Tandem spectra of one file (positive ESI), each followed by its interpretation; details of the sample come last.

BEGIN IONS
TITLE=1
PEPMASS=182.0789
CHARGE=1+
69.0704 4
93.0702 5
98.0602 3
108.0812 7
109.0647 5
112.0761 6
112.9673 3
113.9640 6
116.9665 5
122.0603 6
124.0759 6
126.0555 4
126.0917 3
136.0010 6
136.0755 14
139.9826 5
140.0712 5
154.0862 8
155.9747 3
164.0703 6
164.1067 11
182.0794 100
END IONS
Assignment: Ion formula C7H13NNaO3+; adduct and structure open. Another ion of the same compound would help confirm this. It comes off at 1.8 min.

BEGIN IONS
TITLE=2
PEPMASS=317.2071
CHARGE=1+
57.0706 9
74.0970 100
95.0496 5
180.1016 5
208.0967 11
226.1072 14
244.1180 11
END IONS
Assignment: Best ion formula, uncertain: C15H29N2O5+. A better scan would help confirm this. (p = 0.81). It comes off at 1.8 min.
Peak formulas, by exact mass: m/z 244.1180 C11H18NO5+ (loss of C4H11N); m/z 95.0496 C6H7O+; m/z 74.0970 C4H12N+; m/z 57.0706 C4H9+

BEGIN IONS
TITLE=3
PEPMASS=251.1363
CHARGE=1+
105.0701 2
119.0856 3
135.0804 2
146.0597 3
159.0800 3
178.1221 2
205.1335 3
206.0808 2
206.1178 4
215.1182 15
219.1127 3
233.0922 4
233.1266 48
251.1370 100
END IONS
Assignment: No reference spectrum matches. Formula: undetermined. Mass differences fit H2O to 233.1266. It comes off at 1.8 min.

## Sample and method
Source given for the study: environmental samples
MS platform: Q Exactive
Study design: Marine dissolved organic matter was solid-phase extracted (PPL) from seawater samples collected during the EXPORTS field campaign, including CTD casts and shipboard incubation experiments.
Run details: setting: shipboard incubation experiment; method: LC-MS/MS positive mode, Q Exactive; material: seawater dissolved organic matter (PPL extract)
Study: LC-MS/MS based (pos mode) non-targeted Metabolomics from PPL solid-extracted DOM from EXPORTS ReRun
